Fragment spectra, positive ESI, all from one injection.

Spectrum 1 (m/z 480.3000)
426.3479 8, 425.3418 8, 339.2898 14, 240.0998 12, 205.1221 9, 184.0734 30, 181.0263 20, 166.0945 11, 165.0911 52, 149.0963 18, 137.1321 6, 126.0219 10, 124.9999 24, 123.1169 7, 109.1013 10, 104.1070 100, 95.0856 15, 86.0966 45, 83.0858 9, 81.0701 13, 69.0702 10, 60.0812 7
Low-mass fragments fit 137.1321 C10H17+, 123.1169 C9H15+, 109.1013 C8H13+, 104.1070 C5H14NO+, 95.0856 C7H11+, 86.0966 C5H12N+, 83.0858 C6H11+, 81.0701 C6H9+, 69.0702 C5H9+, 60.0812 C3H10N+. RT 313 s.

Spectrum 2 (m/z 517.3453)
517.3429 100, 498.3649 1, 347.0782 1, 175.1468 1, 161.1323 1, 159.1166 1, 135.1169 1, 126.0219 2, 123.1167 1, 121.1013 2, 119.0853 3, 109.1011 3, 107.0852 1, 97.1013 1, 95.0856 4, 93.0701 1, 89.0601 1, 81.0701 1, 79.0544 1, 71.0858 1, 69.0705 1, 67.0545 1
Low-mass fragments fit 161.1323 C12H17+, 159.1166 C12H15+, 135.1169 C10H15+, 123.1167 C9H15+, 121.1013 C9H13+, 119.0853 C9H11+, 109.1011 C8H13+, 107.0852 C8H11+, 97.1013 C7H13+, 95.0856 C7H11+, 93.0701 C7H9+, 89.0601 C4H9O2+, 81.0701 C6H9+, 79.0544 C6H7+, 71.0858 C5H11+, 69.0705 C5H9+, 67.0545 C5H7+. Formula candidates: C30H49N2O3S+ (92% of fragment height). RT 314 s.

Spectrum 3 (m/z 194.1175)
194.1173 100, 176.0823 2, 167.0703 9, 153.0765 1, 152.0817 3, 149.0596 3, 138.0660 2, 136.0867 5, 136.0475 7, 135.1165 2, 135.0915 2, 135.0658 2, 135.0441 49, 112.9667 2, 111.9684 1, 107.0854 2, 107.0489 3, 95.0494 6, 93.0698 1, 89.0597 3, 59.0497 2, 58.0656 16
C11H16NO2+; most likely C11H15NO2 as [M+H]+. No structure assigned. Confidence 0.82. RT 315 s.
Peak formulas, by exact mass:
  58.0656: C3H8N+ loss of C8H8O2
  59.0497: C3H7O+ loss of C8H9NO
  95.0494: C6H7O+ loss of C5H9NO
  107.0489: C7H7O+ loss of C4H9NO
  135.0441: C8H7O2+ loss of C3H9N
  135.1165: C10H15+ loss of CHNO2
  149.0596: C9H9O2+ loss of C2H7N
  194.1173: C11H16NO2+ (precursor)
Candidates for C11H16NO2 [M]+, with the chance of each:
  (4-carboxyphenyl)methyl-trimethylazanium, C[N+](C)(C)Cc1ccc(C(=O)O)cc1 0.10
  (3-carboxyphenyl)methyl-trimethylazanium, C[N+](C)(C)Cc1cccc(C(=O)O)c1 0.04
  other 0.86

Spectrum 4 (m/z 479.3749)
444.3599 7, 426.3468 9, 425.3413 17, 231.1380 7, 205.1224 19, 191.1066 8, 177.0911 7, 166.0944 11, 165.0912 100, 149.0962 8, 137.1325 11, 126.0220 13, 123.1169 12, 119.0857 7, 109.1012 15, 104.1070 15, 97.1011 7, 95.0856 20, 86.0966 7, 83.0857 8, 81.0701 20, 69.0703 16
Tentatively Cc1c(C)c2c(c(C)c1O)CCC(C)(CCCC(C)CCCC(C)(O)CCC(O)C(C)(C)O)O2 or a related isomer (C29H50O5, [M+H]+). Likely class: Prenol lipids. Confidence 0.51. RT 315 s.
Peak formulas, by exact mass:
  69.0703: C5H9+
  81.0701: C6H9+
  83.0857: C6H11+
  95.0856: C7H11+
  97.1011: C7H13+
  109.1012: C8H13+
  119.0857: C9H11+
  123.1169: C9H15+
  137.1325: C10H17+
  149.0962: C10H13O+
  165.0912: C10H13O2+
  177.0911: C11H13O2+
  191.1066: C12H15O2+
  205.1224: C13H17O2+
  231.1380: C15H19O2+
  425.3413: C29H45O2+ loss of 3 H2O
Candidates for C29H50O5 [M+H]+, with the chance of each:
  Cc1c(C)c2c(c(C)c1O)CCC(C)(CCCC(C)CCCC(C)(O)CCC(O)C(C)(C)O)O2 0.11
  CCC(O)C(O)CCC(C)(O)CCCC(C)CCCC1(C)CCc2c(C)c(O)c(C)c(C)c2O1 0.06
  Cc1c(C)c2c(c(C)c1O)CCC(C)(CCCC(CO)CCCC(CO)CCCC(C)CO)O2 0.04
  other 0.79

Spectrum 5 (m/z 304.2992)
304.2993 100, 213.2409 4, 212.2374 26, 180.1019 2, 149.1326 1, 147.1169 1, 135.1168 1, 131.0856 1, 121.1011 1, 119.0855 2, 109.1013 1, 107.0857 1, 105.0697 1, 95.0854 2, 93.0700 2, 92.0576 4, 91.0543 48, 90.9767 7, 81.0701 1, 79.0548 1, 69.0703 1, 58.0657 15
Likely Benzododecinium, CCCCCCCCCCCC[N+](C)(C)Cc1ccccc1 or a close isomer (C21H38N, [M]+). Likely class: Benzene and substituted derivatives. Confidence 0.79. RT 318 s.
Peak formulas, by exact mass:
  58.0657: C3H8N+
  91.0543: C7H7+
  93.0700: C7H9+
  95.0854: C7H11+
  212.2374: C14H30N+ loss of C7H8
  304.2993: C21H38N+ (precursor)
Candidates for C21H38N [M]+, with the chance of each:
  Benzododecinium, CCCCCCCCCCCC[N+](C)(C)Cc1ccccc1 0.79
  other 0.21

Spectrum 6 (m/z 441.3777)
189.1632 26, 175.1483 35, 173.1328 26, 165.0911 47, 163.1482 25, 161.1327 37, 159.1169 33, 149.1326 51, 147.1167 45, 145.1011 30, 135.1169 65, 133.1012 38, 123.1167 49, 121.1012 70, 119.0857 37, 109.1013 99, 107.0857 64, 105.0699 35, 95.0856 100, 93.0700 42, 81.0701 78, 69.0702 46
Low-mass fragments fit 173.1328 C13H17+, 163.1482 C12H19+, 161.1327 C12H17+, 159.1169 C12H15+, 149.1326 C11H17+, 147.1167 C11H15+, 145.1011 C11H13+, 135.1169 C10H15+, 133.1012 C10H13+, 123.1167 C9H15+, 121.1012 C9H13+, 119.0857 C9H11+, 109.1013 C8H13+, 107.0857 C8H11+, 105.0699 C8H9+, 95.0856 C7H11+, 93.0700 C7H9+, 81.0701 C6H9+, 69.0702 C5H9+. RT 323 s.

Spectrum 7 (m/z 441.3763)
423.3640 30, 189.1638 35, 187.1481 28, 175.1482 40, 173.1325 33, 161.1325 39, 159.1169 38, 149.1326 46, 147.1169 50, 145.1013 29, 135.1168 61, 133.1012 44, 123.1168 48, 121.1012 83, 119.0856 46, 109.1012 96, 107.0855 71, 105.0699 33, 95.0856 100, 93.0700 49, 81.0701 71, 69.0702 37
Precursor loses H2O to 423.3640. Formula candidates: C27H53O2S+ (100% of fragment height). Top candidate: [M+H]+ of C27H52O2S. If C27H53O2S+: main product ions: 423.3640 C27H51OS+, 189.1638 C14H21+, 187.1481 C14H19+, 175.1482 C13H19+, 173.1325 C13H17+, 161.1325 C12H17+, 159.1169 C12H15+, 149.1326 C11H17+, 147.1169 C11H15+, 145.1013 C11H13+, 135.1168 C10H15+, 133.1012 C10H13+, 123.1168 C9H15+, 121.1012 C9H13+, 119.0856 C9H11+, 109.1012 C8H13+, 107.0855 C8H11+, 105.0699 C8H9+, 95.0856 C7H11+, 93.0700 C7H9+, 81.0701 C6H9+, 69.0702 C5H9+. RT 333 s.

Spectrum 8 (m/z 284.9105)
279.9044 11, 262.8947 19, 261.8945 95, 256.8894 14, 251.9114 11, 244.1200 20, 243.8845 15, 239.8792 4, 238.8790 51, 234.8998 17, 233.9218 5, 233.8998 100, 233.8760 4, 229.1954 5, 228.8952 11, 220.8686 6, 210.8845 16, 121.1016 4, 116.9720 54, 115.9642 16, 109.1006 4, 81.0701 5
Likely inorganic or metal-containing ion. Confidence 0.80. RT 346 s.

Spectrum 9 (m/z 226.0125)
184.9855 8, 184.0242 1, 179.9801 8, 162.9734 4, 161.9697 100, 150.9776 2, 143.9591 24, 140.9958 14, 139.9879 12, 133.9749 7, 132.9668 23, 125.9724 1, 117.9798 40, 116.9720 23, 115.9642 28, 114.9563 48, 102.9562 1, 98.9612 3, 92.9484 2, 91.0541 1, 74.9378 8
Likely inorganic or metal-containing ion. Confidence 0.80. RT 348 s.

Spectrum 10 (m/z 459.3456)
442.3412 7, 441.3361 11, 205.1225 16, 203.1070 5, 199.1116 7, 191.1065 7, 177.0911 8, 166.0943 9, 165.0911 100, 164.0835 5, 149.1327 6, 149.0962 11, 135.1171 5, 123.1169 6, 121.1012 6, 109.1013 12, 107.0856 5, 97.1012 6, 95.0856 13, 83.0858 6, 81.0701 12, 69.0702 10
C29H47O4+; most likely C29H46O4 as [M+H]+. No structure assigned. Confidence 0.73. RT 348 s.
Peak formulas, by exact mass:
  69.0702: C5H9+
  81.0701: C6H9+
  83.0858: C6H11+
  95.0856: C7H11+
  97.1012: C7H13+
  107.0856: C8H11+
  109.1013: C8H13+
  121.1012: C9H13+
  123.1169: C9H15+
  135.1171: C10H15+
  149.0962: C10H13O+
  149.1327: C11H17+
  165.0911: C10H13O2+
  177.0911: C11H13O2+
  191.1065: C12H15O2+
  199.1116: C14H15O+
  203.1070: C13H15O2+
  205.1225: C13H17O2+
  441.3361: C29H45O3+ loss of H2O
Candidates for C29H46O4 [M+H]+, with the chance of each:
  CC(=CCCC(C)CCCC(C)CCCC1(C)CCc2c(C)c(O)c(C)c(C)c2O1)C(=O)O (in silico) 0.14
  Cc1c(C)c2c(c(C=O)c1O)CCC(C)(C(=O)CCC(C)CCCC(C)CCCC(C)C)O2 0.10
  other 0.76

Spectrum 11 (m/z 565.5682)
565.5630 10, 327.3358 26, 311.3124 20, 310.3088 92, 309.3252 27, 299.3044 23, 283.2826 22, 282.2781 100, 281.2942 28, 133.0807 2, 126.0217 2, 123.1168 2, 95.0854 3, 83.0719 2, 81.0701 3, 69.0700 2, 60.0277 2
Likely N-[2-(hexadecanoylamino)ethyl]octadecanamide, CCCCCCCCCCCCCCCCCC(=O)NCCNC(=O)CCCCCCCCCCCCCCC or a close isomer (C36H72N2O2, [M+H]+). Likely class: Fatty Acyls. Confidence 0.73. RT 350 s.
Peak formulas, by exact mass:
  281.2942: C18H37N2+
  282.2781: C18H36NO+
  299.3044: C18H39N2O+
  309.3252: C20H41N2+
  310.3088: C20H40NO+
  327.3358: C20H43N2O+
  565.5630: C36H73N2O2+ (precursor)
Candidates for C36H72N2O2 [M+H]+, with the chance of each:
  N-[2-(hexadecanoylamino)ethyl]octadecanamide, CCCCCCCCCCCCCCCCCC(=O)NCCNC(=O)CCCCCCCCCCCCCCC 0.73
  other 0.27

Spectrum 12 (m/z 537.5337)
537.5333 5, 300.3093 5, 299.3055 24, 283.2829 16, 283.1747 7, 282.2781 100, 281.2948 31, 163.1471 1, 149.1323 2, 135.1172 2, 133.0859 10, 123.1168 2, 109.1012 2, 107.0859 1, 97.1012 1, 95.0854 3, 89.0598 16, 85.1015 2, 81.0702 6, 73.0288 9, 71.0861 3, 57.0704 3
Tentatively N-[2-(hexadecanoylamino)ethyl]hexadecanamide, CCCCCCCCCCCCCCCC(=O)NCCNC(=O)CCCCCCCCCCCCCCC or a related isomer (C34H68N2O2, [M+H]+). Likely class: Fatty Acyls. Confidence 0.65. RT 350 s.
Peak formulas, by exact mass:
  73.0288: C3H5O2+
  81.0702: C6H9+
  281.2948: C18H37N2+
  282.2781: C18H36NO+
  299.3055: C18H39N2O+
  537.5333: C34H69N2O2+ (precursor)
Candidates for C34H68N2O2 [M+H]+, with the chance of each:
  N-[2-(hexadecanoylamino)ethyl]hexadecanamide, CCCCCCCCCCCCCCCC(=O)NCCNC(=O)CCCCCCCCCCCCCCC 0.65
  other 0.35

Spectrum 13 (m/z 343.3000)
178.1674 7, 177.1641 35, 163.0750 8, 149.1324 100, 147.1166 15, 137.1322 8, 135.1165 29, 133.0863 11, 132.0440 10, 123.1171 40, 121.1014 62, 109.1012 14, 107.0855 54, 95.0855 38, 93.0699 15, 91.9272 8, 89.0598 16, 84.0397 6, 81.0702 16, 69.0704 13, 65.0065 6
Best ion formula, uncertain: C24H39O+. Confidence 0.69. RT 351 s.
Peak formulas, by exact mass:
  69.0704: C5H9+
  81.0702: C6H9+
  93.0699: C7H9+
  95.0855: C7H11+
  107.0855: C8H11+
  109.1012: C8H13+
  121.1014: C9H13+
  123.1171: C9H15+
  135.1165: C10H15+
  137.1322: C10H17+
  147.1166: C11H15+ loss of C13H24O
  149.1324: C11H17+ loss of C13H22O
  177.1641: C13H21+ loss of C11H18O
Candidates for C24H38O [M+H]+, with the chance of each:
  C=CC(C)C1C(O)CC2C3CC=C4CC(C)CCC4(C)C3CCC21C 0.13
  CC=C(C)C1C(C)CC2C3CC=C4CC(O)CCC4(C)C3CCC21C 0.07
  C=C(C)C1CCC2C3CC=C4CCC(C)(O)CCC4(C)C3CCC12C 0.05
  other 0.75

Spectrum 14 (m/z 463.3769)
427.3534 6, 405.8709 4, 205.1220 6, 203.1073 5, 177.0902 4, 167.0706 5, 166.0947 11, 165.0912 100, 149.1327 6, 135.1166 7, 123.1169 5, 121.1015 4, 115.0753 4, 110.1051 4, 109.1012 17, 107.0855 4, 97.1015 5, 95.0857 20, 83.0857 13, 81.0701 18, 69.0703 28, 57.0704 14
C29H51O4+; most likely C29H50O4 as [M+H]+. No structure assigned. Confidence 0.80. RT 353 s.
Peak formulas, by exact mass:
  57.0704: C4H9+
  69.0703: C5H9+
  81.0701: C6H9+
  83.0857: C6H11+
  95.0857: C7H11+
  97.1015: C7H13+
  109.1012: C8H13+
  115.0753: C6H11O2+
  121.1015: C9H13+
  123.1169: C9H15+
  135.1166: C10H15+
  149.1327: C11H17+
  165.0912: C10H13O2+
  167.0706: C9H11O3+
  177.0902: C11H13O2+
  203.1073: C13H15O2+
  205.1220: C13H17O2+
Candidates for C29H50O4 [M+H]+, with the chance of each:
  CC1=C(C)C(=O)C(CCC(C)(O)CCCC(C)CCCC(C)CCCC(C)CO)=C(C)C1=O 0.14
  CC1=C(C)C(=O)C(CCC(C)(O)CCCC(C)CCCC(C)CCCC(C)(C)O)=C(C)C1=O 0.04
  CC1=C(C)C(=O)C2(CCC(C)(O)CCCC(C)CCCC(C)CCCC(C)C)OC2(C)C1=O 0.04
  other 0.78

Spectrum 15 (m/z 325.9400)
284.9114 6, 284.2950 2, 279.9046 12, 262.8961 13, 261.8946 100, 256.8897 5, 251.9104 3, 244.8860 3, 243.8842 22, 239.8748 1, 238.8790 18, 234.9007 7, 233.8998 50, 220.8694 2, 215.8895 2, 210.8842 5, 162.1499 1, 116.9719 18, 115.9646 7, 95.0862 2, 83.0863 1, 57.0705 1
Likely inorganic or metal-containing ion. Confidence 0.80. RT 354 s.

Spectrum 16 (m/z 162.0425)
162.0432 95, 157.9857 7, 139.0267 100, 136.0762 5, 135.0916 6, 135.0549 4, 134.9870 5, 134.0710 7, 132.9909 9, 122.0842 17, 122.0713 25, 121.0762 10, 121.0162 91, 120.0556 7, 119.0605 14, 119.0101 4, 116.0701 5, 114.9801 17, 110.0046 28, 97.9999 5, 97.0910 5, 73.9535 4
No confident match or formula. RT 355 s.

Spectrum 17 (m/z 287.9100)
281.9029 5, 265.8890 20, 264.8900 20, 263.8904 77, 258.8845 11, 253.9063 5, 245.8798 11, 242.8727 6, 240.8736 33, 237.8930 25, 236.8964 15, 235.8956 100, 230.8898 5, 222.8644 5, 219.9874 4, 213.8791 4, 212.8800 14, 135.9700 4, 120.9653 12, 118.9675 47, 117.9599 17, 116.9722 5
Likely inorganic or metal-containing ion. Confidence 0.80. RT 355 s.

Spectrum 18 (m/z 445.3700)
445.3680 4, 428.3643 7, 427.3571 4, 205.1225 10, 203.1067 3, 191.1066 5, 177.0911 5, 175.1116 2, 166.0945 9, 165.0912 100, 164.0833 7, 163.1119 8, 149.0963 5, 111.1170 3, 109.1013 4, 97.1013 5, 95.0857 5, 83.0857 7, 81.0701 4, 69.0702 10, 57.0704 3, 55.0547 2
C29H49O3+; most likely C29H48O3 as [M+H]+. No structure assigned. Likely class: Prenol lipids. Confidence 0.87. RT 356 s.
Peak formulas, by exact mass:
  69.0702: C5H9+
  81.0701: C6H9+
  83.0857: C6H11+
  95.0857: C7H11+
  97.1013: C7H13+
  149.0963: C10H13O+
  163.1119: C11H15O+
  165.0912: C10H13O2+
  177.0911: C11H13O2+
  191.1066: C12H15O2+
  205.1225: C13H17O2+
  445.3680: C29H49O3+ (precursor)
Candidates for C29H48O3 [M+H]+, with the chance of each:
  Cc1c(C)c2c(c(C)c1O)CC(=O)C(C)(CCCC(C)CCCC(C)CCCC(C)C)O2 0.17
  Cc1c(C)c2c(c(C)c1O)CCC(C)(CCCC(C)CCCC(C)CCCC1(C)CO1)O2 (in silico) 0.06
  other 0.77

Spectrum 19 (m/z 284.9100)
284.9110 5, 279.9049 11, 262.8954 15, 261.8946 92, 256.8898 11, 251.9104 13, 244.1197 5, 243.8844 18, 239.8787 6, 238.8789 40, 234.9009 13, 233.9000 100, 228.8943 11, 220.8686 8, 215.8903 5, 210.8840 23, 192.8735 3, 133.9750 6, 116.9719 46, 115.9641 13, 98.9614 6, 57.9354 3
Likely inorganic or metal-containing ion. Confidence 0.80. RT 356 s.

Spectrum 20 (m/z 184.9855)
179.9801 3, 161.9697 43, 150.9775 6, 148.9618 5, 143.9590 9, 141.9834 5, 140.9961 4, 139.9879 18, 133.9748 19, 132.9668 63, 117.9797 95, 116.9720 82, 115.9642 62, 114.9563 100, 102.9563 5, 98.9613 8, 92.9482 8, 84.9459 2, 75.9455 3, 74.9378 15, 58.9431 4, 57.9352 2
Likely inorganic or metal-containing ion. Confidence 0.80. RT 357 s.

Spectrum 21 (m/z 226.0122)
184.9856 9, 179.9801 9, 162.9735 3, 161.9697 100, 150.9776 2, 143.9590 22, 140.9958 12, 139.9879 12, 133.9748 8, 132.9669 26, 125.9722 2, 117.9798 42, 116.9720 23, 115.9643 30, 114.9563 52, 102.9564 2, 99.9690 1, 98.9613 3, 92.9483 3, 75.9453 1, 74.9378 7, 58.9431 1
Likely inorganic or metal-containing ion. Confidence 0.80. RT 359 s.

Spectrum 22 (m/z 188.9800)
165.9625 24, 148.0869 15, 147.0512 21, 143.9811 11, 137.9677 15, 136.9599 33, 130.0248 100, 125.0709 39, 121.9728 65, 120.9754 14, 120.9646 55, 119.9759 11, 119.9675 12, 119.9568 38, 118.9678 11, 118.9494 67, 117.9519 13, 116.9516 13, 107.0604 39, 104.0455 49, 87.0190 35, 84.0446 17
Likely inorganic or metal-containing ion. Confidence 0.80. RT 359 s.

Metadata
Source: Mus musculus
MS platform: Q Exactive
Preparation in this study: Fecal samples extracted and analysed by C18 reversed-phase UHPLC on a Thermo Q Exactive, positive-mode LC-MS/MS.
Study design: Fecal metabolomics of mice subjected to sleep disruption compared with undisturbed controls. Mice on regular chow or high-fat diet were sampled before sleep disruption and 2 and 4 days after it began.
Sample: strain: C57BL/6N; time: day 4 of sleep disruption; material: feces; latitude and longitude as deposited: 42.06 N, 87.67 W; treatment: control (no sleep disruption); medium: high-fat diet; method: C18 RP UHPLC, Q Exactive, positive mode
Project: ONR MouseStudy
Keywords: Sleep Disruption
